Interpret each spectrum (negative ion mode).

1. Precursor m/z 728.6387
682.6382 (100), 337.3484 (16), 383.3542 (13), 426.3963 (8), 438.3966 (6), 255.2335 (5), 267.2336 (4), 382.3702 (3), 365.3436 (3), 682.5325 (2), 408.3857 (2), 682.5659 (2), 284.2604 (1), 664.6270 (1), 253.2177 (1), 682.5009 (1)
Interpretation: Composition C43H86NO7-; not identified further. This ion alone may not settle the call. Observed at 599 s. CE 35.

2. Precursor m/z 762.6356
726.6580 (100, C44H88NO6- (HCl lost)), 402.3198 (23, C22H44NO5-), 762.6348 (17, C44H89ClNO6- (precursor)), 374.2888 (8, C20H40NO5-), 118.0500 (6, C4H8NO3-), 130.0500 (5, C5H8NO3-), 295.2625 (5, C19H35O2-), 267.2314 (2), 283.2619 (1), 100.0396 (1), 366.2981 (1), 399.3465 (1), 336.2866 (1), 308.2933 (1), 370.2940 (1), 384.3102 (1), 253.2507 (1)
Interpretation: A weak lead: Cer 44:0;O5, C44H89NO6, [M+Cl]-. Estimated probability 0.64. Observed at 599 s. CE 35.

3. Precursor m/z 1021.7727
975.7689 (100, C55H107O13- (CH2O2 lost)), 240.8114 (14), 196.8004 (14), 251.8984 (14), 200.9667 (12)
Interpretation: Tentative composition C56H109O15-. A better scan would help confirm this. Estimated probability 0.69. Observed at 600 s. CE 35.

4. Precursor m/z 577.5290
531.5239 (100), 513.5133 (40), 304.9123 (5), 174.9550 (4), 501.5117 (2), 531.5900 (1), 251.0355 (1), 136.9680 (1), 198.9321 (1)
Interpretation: Likely inorganic or metal-containing ion. Estimated probability 0.80. Observed at 603 s. CE 35.

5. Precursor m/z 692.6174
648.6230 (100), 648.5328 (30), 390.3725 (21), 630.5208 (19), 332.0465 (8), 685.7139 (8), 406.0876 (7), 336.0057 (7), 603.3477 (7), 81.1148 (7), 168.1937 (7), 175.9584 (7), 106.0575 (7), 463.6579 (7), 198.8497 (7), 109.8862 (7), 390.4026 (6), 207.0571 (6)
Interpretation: Composition C43H82NO5-; not identified further. A better scan would help confirm this. Observed at 601 s. CE 35.

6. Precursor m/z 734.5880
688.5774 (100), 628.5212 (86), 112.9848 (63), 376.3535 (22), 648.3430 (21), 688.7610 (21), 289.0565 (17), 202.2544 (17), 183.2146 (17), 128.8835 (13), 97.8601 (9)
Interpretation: Composition C42H81NNaO7-; not identified further. This ion alone may not settle the call. Observed at 599 s. CE 35.

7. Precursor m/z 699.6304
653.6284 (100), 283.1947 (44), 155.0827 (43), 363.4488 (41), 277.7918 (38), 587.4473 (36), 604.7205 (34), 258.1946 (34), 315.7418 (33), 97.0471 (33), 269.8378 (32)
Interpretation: Tentative composition C42H84NO6-. The selected precursor is its M+1 isotope peak. The spectrum may be mixed. Observed at 598 s. CE 35.

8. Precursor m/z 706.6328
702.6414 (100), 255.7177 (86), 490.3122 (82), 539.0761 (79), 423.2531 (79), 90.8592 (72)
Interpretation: Tentative composition C44H84NO5-. A better scan would help confirm this. Some main peaks are unassigned, so the spectrum may be mixed. Observed at 602 s. CE 35.

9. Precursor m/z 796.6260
112.9849 (100, C2H2NaO4-), 682.6302 (7, C42H84NO5-), 174.9558 (5), 384.3339 (5), 342.2323 (4), 702.5394 (4), 323.9467 (4), 205.7954 (4), 287.9276 (4), 419.0406 (4), 207.7786 (4), 279.9955 (4), 244.2610 (3), 146.9597 (3), 125.8310 (3), 114.1023 (3), 96.0422 (2)
Interpretation: Tentative composition C44H87NNaO9-. This ion alone may not settle the call. Estimated probability 0.88. Observed at 598 s. CE 35.

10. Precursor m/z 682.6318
682.6328 (100, C42H84NO5- (precursor)), 337.3457 (26, C23H45O-), 383.3511 (13, C24H47O3-), 426.3941 (10, C26H52NO3-), 438.3932 (9, C27H52NO3-), 255.2308 (5, C16H31O2-), 161.8672 (4), 386.1559 (4), 119.0084 (4), 220.8864 (4), 103.9848 (3)
Interpretation: Tentative composition C42H84NO5-. Likely class: Sphingolipids. Estimated probability 0.88. The spectrum may be mixed. Observed at 598 s. CE 35.

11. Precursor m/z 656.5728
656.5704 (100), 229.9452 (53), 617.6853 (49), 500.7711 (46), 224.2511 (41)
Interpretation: Likely inorganic or metal-containing ion. Estimated probability 0.65. Observed at 602 s. CE 35.

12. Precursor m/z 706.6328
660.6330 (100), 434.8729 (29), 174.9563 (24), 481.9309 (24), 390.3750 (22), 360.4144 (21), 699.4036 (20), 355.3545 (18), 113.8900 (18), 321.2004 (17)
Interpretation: Tentative composition C44H84NO5-. Some main peaks are unassigned, so the spectrum may be mixed. Observed at 599 s. CE 35.

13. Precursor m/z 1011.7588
1011.7598 (100, C58H108O11P- (precursor)), 281.2471 (47, C18H33O2-), 255.2315 (29, C16H31O2-), 251.0292 (7), 152.9958 (5, C3H6O5P-), 107.9584 (5)
Interpretation: Tentative composition C58H108O11P-. Estimated probability 0.62. Observed at 603 s. CE 35.
Structure candidates for C58H109O11P [M-H]-, most likely first: CCCCCCCCC=CCCCCCCCC(=O)OCC(COP(=O)(O)OCC(O)COC(=O)CCCCCCCCCCCCCCC)OC(=O)CCCCCCCC=CCCCCCCCC: 26%; CCCCCCCCC=CCCCCCCCC(=O)OCC(COP(=O)(O)OCC(CO)OC(=O)CCCCCCCCCCCCCCC)OC(=O)CCCCCCCC=CCCCCCCCC: 7%; CCCCCCCCC=CCCCCCCCC(=O)OC(CO)COP(=O)(O)OCC(COC(=O)CCCCCCCCCCCCCCC)OC(=O)CCCCCCCC=CCCCCCCCC: 6%; CCCCC=CCCCCCCCC(=O)OC(CO)COP(=O)(O)OCC(COC(=O)CCCCCCCCCCCCCCC)OC(=O)CCCCCCCCCCCC=CCCCCCCCC: 4%; CCCCCCCCC=CCCCCCCCCCCCC(=O)OC(COC(=O)CCCCCCCCCCC)COP(=O)(O)OCC(CO)OC(=O)CCCCCCCC=CCCCCCCCC: 4%; something else: 53%

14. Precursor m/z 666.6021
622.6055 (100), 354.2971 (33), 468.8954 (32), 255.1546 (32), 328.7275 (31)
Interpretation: Tentative composition C41H80NO5-. Some main peaks are unassigned, so the spectrum may be mixed. Observed at 602 s. CE 35.

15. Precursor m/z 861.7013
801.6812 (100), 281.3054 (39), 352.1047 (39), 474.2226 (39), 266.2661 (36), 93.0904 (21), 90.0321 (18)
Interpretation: Composition C48H98N2O8P-; not identified further. A better scan would help confirm this. Observed at 597 s. CE 35.

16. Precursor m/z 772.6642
726.6584 (100, C44H88NO6- (CH2O2 lost)), 402.3201 (19, C22H44NO5-), 594.3807 (16), 374.2890 (12, C20H40NO5-), 462.2839 (10), 726.4776 (9), 118.0501 (8, C4H8NO3-), 130.0500 (6, C5H8NO3-), 295.2624 (3), 267.2313 (2), 283.2627 (2), 100.0396 (2), 336.2889 (2), 366.2984 (1), 375.2373 (1), 489.3243 (1)
Interpretation: Tentative composition C45H90NO8-. Likely class: Sphingolipids. Estimated probability 0.89. Observed at 601 s. CE 35.

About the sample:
Species: Homo sapiens
Instrument: Obitrap ID-X Tribrid
Study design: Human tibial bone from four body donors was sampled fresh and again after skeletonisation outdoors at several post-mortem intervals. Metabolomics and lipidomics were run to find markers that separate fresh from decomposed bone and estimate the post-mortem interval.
Sample: time: 872 days post-mortem; clinical group: deceased body donor; material: tibial bone; method: HILIC, negative ESI, metabolomics; decomposition stage: Skeletonised
Dataset: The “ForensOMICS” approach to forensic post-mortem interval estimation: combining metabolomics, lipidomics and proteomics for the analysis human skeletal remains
